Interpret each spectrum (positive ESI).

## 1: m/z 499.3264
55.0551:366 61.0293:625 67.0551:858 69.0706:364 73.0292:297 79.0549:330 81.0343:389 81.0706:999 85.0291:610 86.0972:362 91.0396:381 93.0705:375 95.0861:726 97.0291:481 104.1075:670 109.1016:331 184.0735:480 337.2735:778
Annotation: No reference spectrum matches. No formula scored well. Neutral losses: C6H10O5 to 337.2735. Low-mass fragments fit 109.1016 C8H13+, 104.1075 C5H14NO+, 97.0291 C5H5O2+, 95.0861 C7H11+, 93.0705 C7H9+, 91.0396 C3H7O3+, 85.0291 C4H5O2+, 79.0549 C6H7+. CE 27.5.

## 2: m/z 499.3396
107.0864:5[C8H11+] 119.0862:8[C9H11+] 121.1016:5[C9H13+] 145.1016:5[C11H13+] 499.3400:999[precursor]
Annotation: Tentative composition C29H48NaO5+. Confidence 0.62. CE 27.5.

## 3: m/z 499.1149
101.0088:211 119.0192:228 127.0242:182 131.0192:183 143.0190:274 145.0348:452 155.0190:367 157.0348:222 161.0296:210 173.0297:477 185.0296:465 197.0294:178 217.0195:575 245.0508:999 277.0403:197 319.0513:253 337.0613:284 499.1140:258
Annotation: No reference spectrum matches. Candidate ion formulas, none certain: C22H24N2NaO8S+ (score 0.21, explains 96%). Neutral losses: C6H10O5 to 337.0613, C6H12O6 to 319.0513. CE 27.5.

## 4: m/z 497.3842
67.0551:430[C5H7+] 69.0708:400[C5H9+] 79.0550:393[C6H7+] 81.0706:696[C6H9+] 91.0549:400[C7H7+] 93.0705:637[C7H9+] 95.0862:754[C7H11+] 105.0704:518[C8H9+] 107.0860:845[C8H11+] 109.1018:751[C8H13+] 119.0860:999[C9H11+] 121.1016:757[C9H13+] 133.1013:470[C10H13+] 135.1170:487[C10H15+] 145.1014:741[C11H13+] 159.1172:580[C12H15+] 187.1484:645[C14H19+] 205.1589:664[C14H21O+]
Annotation: Tentative composition C29H53O6+. Confidence 0.63. CE 27.5.

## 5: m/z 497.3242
70.0297:19 70.0333:11 81.0705:12[C6H9+] 93.0704:13[C7H9+] 105.0703:11[C8H9+] 119.0857:9[C9H11+] 121.1016:10[C9H13+] 131.0855:8[C10H11+] 145.1013:8[C11H13+] 146.0697:10 193.1205:8[C10H18NaO2+] 229.1203:28[C13H18NaO2+] 230.1278:81[C13H19NaO2+•] 231.1357:90[C13H20NaO2+] 289.1775:69[C16H26NaO3+] 451.3193:49[C28H44NaO3+] 479.3135:12[C29H44NaO4+] 497.3240:999[precursor]
Annotation: Tentative composition C29H46NaO5+. Confidence 0.61. CE 27.5.

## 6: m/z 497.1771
69.0708:490[C5H9+] 85.0291:79[C4H5O2+] 97.0654:86[C6H9O+] 122.0602:61[C7H8NO+] 150.0552:554[C8H8NO2+] 166.0501:148[C8H8NO3+] 174.1275:53[C12H16N+] 190.1225:54[C12H16NO+] 200.1072:59[C13H14NO+] 202.1228:54[C13H16NO+] 218.1176:163[C13H16NO2+] 228.1023:91[C14H14NO2+] 246.1129:151[C14H16NO3+] 287.1030:77[C15H15N2O4+] 289.1183:76[C15H17N2O4+] 299.1028:53[C16H15N2O4+] 317.1136:301[C16H17N2O5+] 335.1240:999[C16H19N2O6+]
Annotation: Ion C22H29N2O11+, likely [M+H]+ of C22H28N2O11; structure open. Confidence 0.71. CE 27.5.

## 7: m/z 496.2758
57.0708:32 61.0292:25 67.0551:48[C5H7+] 69.0343:70[C4H5O+] 69.0707:56[C5H9+] 79.0550:87[C6H7+] 81.0343:25 81.0706:999[C6H9+] 85.0291:469[C4H5O2+] 91.0397:27 95.0862:233[C7H11+] 97.0290:114[C5H5O2+] 109.0288:39 109.1019:24 127.0393:125[C6H7O3+] 137.1327:259[C10H17+] 145.0497:256[C6H9O4+] 163.0603:164[C6H11O5+]
Annotation: Tentatively Jasminoside N, CC(C)=CCCC(C)=CCOC1OC(COC2OC(CO)C(O)C(O)C2O)C(O)C(O)C1O or a related isomer (C22H38O11, [M+NH4]+). Likely class: Prenol lipids. Confidence 0.51. CE 27.5.
Ranked candidates for C22H38O11 [M+NH4]+: Jasminoside N, CC(C)=CCCC(C)=CCOC1OC(COC2OC(CO)C(O)C(O)C2O)C(O)C(O)C1O 12% | C=CC(C)(CCC=C(C)C)OC1OC(CO)C(OC2OC(CO)C(O)C(O)C2O)C(O)C1O 9% | CC(C)=CCCC(C)=CCOC1OC(CO)C(OC2OC(CO)C(O)C(O)C2O)C(O)C1O 6% | C=CC(C)(CCC=C(C)C)OC1OC(COC2OC(CO)C(O)C(O)C2O)C(O)C(O)C1O (in silico) 3% | none of these 70%

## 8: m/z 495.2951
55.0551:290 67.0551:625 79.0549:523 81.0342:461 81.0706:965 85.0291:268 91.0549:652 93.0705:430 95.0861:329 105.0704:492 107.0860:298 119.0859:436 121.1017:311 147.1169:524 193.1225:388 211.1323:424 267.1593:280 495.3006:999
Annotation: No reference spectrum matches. No formula scored well. Low-mass fragments fit 147.1169 C11H15+, 121.1017 C9H13+, 119.0859 C9H11+, 107.0860 C8H11+, 105.0704 C8H9+, 95.0861 C7H11+, 93.0705 C7H9+, 91.0549 C7H7+, 85.0291 C4H5O2+. CE 27.5.

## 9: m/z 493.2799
55.0551:417[C4H7+] 67.0551:447[C5H7+] 79.0549:582[C6H7+] 81.0342:788[C5H5O+] 81.0706:537[C6H9+] 83.0498:312[C5H7O+] 83.0863:382[C6H11+] 85.0291:349[C4H5O2+] 91.0548:563[C7H7+] 93.0705:589[C7H9+] 95.0497:373[C6H7O+] 105.0704:382[C8H9+] 107.0859:265[C8H11+] 119.0859:346[C9H11+] 163.1119:415[C11H15O+] 193.1225:693[C12H17O2+] 211.1329:728[C12H19O3+] 493.2794:999[precursor]
Annotation: Tentative composition C27H41O8+. Confidence 0.81. CE 27.5.

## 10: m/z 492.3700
55.0551:451[C4H7+] 79.0549:545[C6H7+] 81.0705:822[C6H9+] 91.0546:489[C7H7+] 93.0707:785[C7H9+] 95.0861:720[C7H11+] 105.0704:789[C8H9+] 107.0860:910[C8H11+] 119.0859:999[C9H11+] 121.1018:807[C9H13+] 131.0859:604[C10H11+] 133.1012:666[C10H13+] 145.1013:595[C11H13+] 205.1584:618[C14H21O+] 223.1692:563[C14H23O2+] 456.3172:485 457.3307:618[C29H45O4+] 474.3276:665
Annotation: Ion C29H50NO5+, likely [M+NH4]+ of C29H46O5; structure open. Confidence 0.89. CE 27.5.

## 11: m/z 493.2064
69.0343:155[C4H5O+] 71.0499:279[C4H7O+] 85.0290:256[C4H5O2+] 91.0548:111[C7H7+] 103.0547:402[C8H7+] 105.0702:200[C8H9+] 111.0443:148[C6H7O2+] 131.0492:999[C9H7O+] 137.0598:701[C8H9O2+] 147.0439:304[C9H7O2+] 149.0593:175[C9H9O2+] 151.0758:115[C9H11O2+] 161.0599:363[C10H9O2+] 162.0678:200[C10H10O2+•] 163.0754:633[C10H11O2+] 175.0751:200[C11H11O2+] 193.0857:187[C11H13O3+] 297.1128:177[C18H17O4+]
Annotation: Ion C25H33O10+, likely [M+H]+ of C25H32O10; structure open. Confidence 0.78. CE 27.5.

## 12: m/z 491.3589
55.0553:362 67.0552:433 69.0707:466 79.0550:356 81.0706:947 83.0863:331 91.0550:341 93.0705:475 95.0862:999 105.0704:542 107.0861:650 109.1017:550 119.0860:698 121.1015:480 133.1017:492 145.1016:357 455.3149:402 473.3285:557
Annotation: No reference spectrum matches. No formula scored well. Low-mass fragments fit 145.1016 C11H13+, 133.1017 C10H13+, 121.1015 C9H13+, 119.0860 C9H11+, 109.1017 C8H13+, 107.0861 C8H11+, 105.0704 C8H9+, 95.0862 C7H11+, 93.0705 C7H9+. CE 27.5.

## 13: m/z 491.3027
55.0552:437[C4H7+] 67.0551:571[C5H7+] 79.0549:631[C6H7+] 81.0706:759[C6H9+] 91.0550:490[C7H7+] 93.0705:768[C7H9+] 95.0862:653[C7H11+] 105.0704:608[C8H9+] 107.0497:496[C7H7O+] 107.0860:620[C8H11+] 109.1017:535[C8H13+] 119.0859:616[C9H11+] 121.0652:430[C8H9O+] 121.1016:480[C9H13+] 133.1013:532[C10H13+] 165.0912:999[C10H13O2+] 459.2738:750[C27H39O6+] 491.3027:803[precursor]
Annotation: Tentative composition C28H43O7+. Confidence 0.56. CE 27.5.

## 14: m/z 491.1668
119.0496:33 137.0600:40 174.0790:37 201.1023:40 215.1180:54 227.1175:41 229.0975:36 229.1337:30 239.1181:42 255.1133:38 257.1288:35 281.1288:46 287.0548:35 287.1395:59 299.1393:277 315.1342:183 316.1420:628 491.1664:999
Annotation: Reads as metal adduct ion. Confidence 0.52. CE 27.5.

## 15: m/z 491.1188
53.0395:30 69.0343:89[C4H5O+] 81.0342:110[C5H5O+] 85.0291:50[C4H5O2+] 91.0547:13 97.0291:45[C5H5O2+] 99.0447:23 109.0289:79[C6H5O2+] 121.0289:35 127.0393:61[C6H7O3+] 147.0444:26 153.0182:39 165.0180:20 167.0705:30 187.0603:52[C8H11O5+] 213.0553:13 287.0552:999[C15H11O6+] 288.0586:21
Annotation: [M+H]+ of C23H22O12; probably kaempferol-O-acetylhexoside, CC(=O)OCC1OC(Oc2c(-c3ccc(O)cc3)oc3cc(O)cc(O)c3c2=O)C(O)C(O)C1O or a near isomer. Likely class: Flavonoids. Confidence 0.89. CE 27.5.
Ranked candidates for C23H22O12 [M+H]+: kaempferol-O-acetylhexoside, CC(=O)OCC1OC(Oc2c(-c3ccc(O)cc3)oc3cc(O)cc(O)c3c2=O)C(O)C(O)C1O 20% | none of these 80%

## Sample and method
Source given for the study: Rosa multiflora
MS platform: Q Exactive
Data set: Reference metabolome of Rosa multiflora, several tissues, redundant spectra removed
